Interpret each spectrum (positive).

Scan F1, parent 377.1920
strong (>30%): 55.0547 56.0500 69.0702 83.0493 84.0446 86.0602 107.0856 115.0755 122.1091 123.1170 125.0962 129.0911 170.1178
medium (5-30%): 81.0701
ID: Best ion formula, uncertain: C19H30NaO6+. A better scan would help confirm this. Retention 3.9 min.
Annotated peaks: 55.0547: C4H7+; 69.0702: C5H9+; 81.0701: C6H9+; 83.0493: C5H7O+; 107.0856: C8H11+; 115.0755: C6H11O2+; 123.1170: C9H15+; 125.0962: C8H13O+; 129.0911: C7H13O2+

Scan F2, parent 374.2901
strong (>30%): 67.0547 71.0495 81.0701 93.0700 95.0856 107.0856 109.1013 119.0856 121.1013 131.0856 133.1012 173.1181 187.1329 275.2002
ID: Ion C20H40NO5+, likely [M+NH4]+ of C20H36O5; structure open. Retention 3.9 min.
Annotated peaks: 67.0547: C5H7+; 71.0495: C4H7O+; 81.0701: C6H9+; 93.0700: C7H9+; 95.0856: C7H11+; 107.0856: C8H11+; 109.1013: C8H13+; 119.0856: C9H11+; 121.1013: C9H13+; 131.0856: C10H11+; 133.1012: C10H13+; 173.1181: C9H17O3+; 187.1329: C10H19O3+; 275.2002: C18H27O2+

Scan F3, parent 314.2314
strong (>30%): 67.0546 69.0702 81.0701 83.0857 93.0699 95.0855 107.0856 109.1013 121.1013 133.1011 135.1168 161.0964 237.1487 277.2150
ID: Ion formula C17H32NO4+; adduct and structure open. A better scan would help confirm this. Retention 4.0 min.
Annotated peaks: 67.0546: C5H7+; 69.0702: C5H9+; 81.0701: C6H9+; 83.0857: C6H11+; 93.0699: C7H9+; 95.0855: C7H11+; 107.0856: C8H11+; 109.1013: C8H13+; 121.1013: C9H13+; 133.1011: C10H13+; 135.1168: C10H15+; 161.0964: C11H13O+; 237.1487: C14H21O3+

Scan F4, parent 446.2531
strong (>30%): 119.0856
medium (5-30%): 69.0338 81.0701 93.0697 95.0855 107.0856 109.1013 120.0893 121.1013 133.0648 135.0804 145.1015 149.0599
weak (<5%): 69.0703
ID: Ion C25H36NO6+, likely [M+NH4]+ of C25H32O6; structure open. Retention 3.9 min.
Structure candidates for C25H32O6 [M+NH4]+, most likely first: Cc1ccc(C2OC(C(O)CO)C3OC(c4ccc(C)c(C)c4)OC(C)C3O2)cc1C (13%); Cc1ccc(C2OC3COC(c4ccc(C(C)C)cc4)OC3C(C(O)CO)O2)cc1C (9%); Cc1ccc(C2OCC3OC(c4ccc(C(C)C)cc4)OC(C(O)CO)C3O2)cc1C (5%); something else (73%)
Annotated peaks: 69.0338: C4H5O+; 81.0701: C6H9+; 93.0697: C7H9+; 95.0855: C7H11+; 107.0856: C8H11+; 109.1013: C8H13+; 119.0856: C9H11+; 121.1013: C9H13+; 133.0648: C9H9O+; 135.0804: C9H11O+; 145.1015: C11H13+; 149.0599: C9H9O2+

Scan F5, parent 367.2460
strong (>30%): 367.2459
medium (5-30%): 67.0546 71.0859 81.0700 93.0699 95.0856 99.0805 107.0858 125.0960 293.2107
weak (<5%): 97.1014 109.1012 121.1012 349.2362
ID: Best ion formula, uncertain: C21H35O5+. Retention 3.9 min.
Annotated peaks: 67.0546: C5H7+; 71.0859: C5H11+; 81.0700: C6H9+; 93.0699: C7H9+; 95.0856: C7H11+; 97.1014: C7H13+; 99.0805: C6H11O+; 107.0858: C8H11+; 109.1012: C8H13+; 121.1012: C9H13+; 125.0960: C8H13O+; 293.2107: C18H29O3+; 349.2362: C21H33O4+; 367.2459: precursor

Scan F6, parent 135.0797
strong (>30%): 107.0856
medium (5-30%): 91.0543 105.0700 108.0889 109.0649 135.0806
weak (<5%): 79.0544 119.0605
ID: Ion C9H11O+, likely [M+H]+ of C9H10O; structure open. Likely class: Benzene and substituted derivatives. Retention 3.9 min.
Structure candidates for C9H10O [M+H]+, most likely first: 3,4-Dimethylbenzaldehyde, Cc1ccc(C=O)cc1C (15%); 2,4-Dimethylbenzaldehyde, Cc1ccc(C=O)c(C)c1 (7%); 3,5-Dimethylbenzaldehyde, Cc1cc(C)cc(C=O)c1 (4%); something else (74%)
Annotated peaks: 79.0544: C6H7+; 91.0543: C7H7+; 105.0700: C8H9+; 107.0856: C8H11+; 109.0649: C7H9O+; 135.0806: precursor

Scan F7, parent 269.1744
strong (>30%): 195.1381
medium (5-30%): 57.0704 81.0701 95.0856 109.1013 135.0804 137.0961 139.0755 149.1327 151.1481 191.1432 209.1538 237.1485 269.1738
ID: Ion C15H25O4+, likely [M+H]+ of C15H24O4; structure open. Retention 4.0 min.
Annotated peaks: 57.0704: C4H9+; 81.0701: C6H9+; 95.0856: C7H11+; 109.1013: C8H13+; 135.0804: C9H11O+; 137.0961: C9H13O+; 139.0755: C8H11O2+; 149.1327: C11H17+; 151.1481: C11H19+; 191.1432: C13H19O+; 195.1381: C12H19O2+; 209.1538: C13H21O2+; 237.1485: C14H21O3+; 269.1738: precursor

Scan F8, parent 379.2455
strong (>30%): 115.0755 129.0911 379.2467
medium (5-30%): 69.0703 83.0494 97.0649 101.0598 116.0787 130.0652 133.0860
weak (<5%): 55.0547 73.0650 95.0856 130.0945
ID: Ion C22H35O5+, likely [M+H]+ of C22H34O5; structure open. A better scan would help confirm this. Retention 3.9 min.
Annotated peaks: 55.0547: C4H7+; 69.0703: C5H9+; 73.0650: C4H9O+; 83.0494: C5H7O+; 95.0856: C7H11+; 97.0649: C6H9O+; 101.0598: C5H9O2+; 115.0755: C6H11O2+; 129.0911: C7H13O2+; 379.2467: precursor

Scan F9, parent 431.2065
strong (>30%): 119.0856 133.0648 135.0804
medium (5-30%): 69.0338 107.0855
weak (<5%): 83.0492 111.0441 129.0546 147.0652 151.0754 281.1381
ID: Best ion formula, uncertain: C24H31O7+. Retention 3.8 min.
Annotated peaks: 69.0338: C4H5O+; 107.0855: C8H11+; 119.0856: C9H11+; 129.0546: C6H9O3+; 133.0648: C9H9O+; 135.0804: C9H11O+

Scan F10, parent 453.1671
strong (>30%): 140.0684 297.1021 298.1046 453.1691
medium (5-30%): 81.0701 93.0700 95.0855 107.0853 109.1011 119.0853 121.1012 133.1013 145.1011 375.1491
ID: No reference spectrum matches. No formula scored well. Small ions: 145.1011 C11H13+, 133.1013 C10H13+, 121.1012 C9H13+, 119.0853 C9H11+, 109.1011 C8H13+, 107.0853 C8H11+, 95.0855 C7H11+, 93.0700 C7H9+, 81.0701 C6H9+. Retention 3.9 min.

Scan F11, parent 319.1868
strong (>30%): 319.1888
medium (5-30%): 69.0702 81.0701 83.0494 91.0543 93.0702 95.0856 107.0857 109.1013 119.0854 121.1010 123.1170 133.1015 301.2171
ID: Best ion formula, uncertain: C17H28NaO4+. Retention 3.9 min.
Annotated peaks: 69.0702: C5H9+; 81.0701: C6H9+; 83.0494: C5H7O+; 91.0543: C7H7+; 93.0702: C7H9+; 95.0856: C7H11+; 107.0857: C8H11+; 109.1013: C8H13+; 119.0854: C9H11+; 121.1010: C9H13+; 123.1170: C9H15+; 133.1015: C10H13+; 319.1888: precursor

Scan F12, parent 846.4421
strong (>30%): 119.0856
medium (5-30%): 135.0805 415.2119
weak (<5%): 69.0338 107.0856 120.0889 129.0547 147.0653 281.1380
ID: Best ion formula, uncertain: C48H64NO12+. This ion alone may not settle the call. Retention 3.9 min.
Annotated peaks: 107.0856: C8H11+; 119.0856: C9H11+; 135.0805: C9H11O+; 281.1380: C15H21O5+; 415.2119: C24H31O6+

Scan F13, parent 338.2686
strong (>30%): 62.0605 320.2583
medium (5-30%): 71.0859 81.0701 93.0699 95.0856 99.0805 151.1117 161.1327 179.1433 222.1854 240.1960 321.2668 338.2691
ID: Likely the lipid NAE 18:3;O (C20H35NO3, [M+H]+). Retention 3.9 min.
Annotated peaks: 62.0605: C2H8NO+; 71.0859: C5H11+; 81.0701: C6H9+; 93.0699: C7H9+; 95.0856: C7H11+; 99.0805: C6H11O+; 151.1117: C10H15O+; 161.1327: C12H17+; 179.1433: C12H19O+; 222.1854: C14H24NO+; 240.1960: C14H26NO2+; 320.2583: C20H34NO2+; 338.2691: precursor

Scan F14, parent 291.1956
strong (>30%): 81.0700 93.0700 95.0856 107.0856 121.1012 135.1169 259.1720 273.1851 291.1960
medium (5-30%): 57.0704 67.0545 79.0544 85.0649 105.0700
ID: Ion formula C18H27O3+; adduct and structure open. A better scan would help confirm this. Retention 3.9 min.
Annotated peaks: 57.0704: C4H9+; 67.0545: C5H7+; 79.0544: C6H7+; 81.0700: C6H9+; 85.0649: C5H9O+; 93.0700: C7H9+; 95.0856: C7H11+; 105.0700: C8H9+; 107.0856: C8H11+; 121.1012: C9H13+; 135.1169: C10H15+; 273.1851: C18H25O2+; 291.1960: precursor

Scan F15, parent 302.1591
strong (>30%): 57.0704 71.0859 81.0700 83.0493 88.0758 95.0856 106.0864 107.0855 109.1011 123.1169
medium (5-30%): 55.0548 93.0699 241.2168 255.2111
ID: Best ion formula, uncertain: C14H24NO6+. Retention 3.9 min.
Annotated peaks: 55.0548: C4H7+; 57.0704: C4H9+; 71.0859: C5H11+; 81.0700: C6H9+; 83.0493: C5H7O+; 93.0699: C7H9+; 95.0856: C7H11+; 107.0855: C8H11+; 109.1011: C8H13+; 123.1169: C9H15+

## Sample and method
Source given for the study: environmental samples
MS platform: Q Exactive
Preparation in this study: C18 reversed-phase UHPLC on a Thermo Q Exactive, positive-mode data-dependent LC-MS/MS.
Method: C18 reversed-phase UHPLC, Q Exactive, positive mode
Data set: EMP 500 Metabolomics
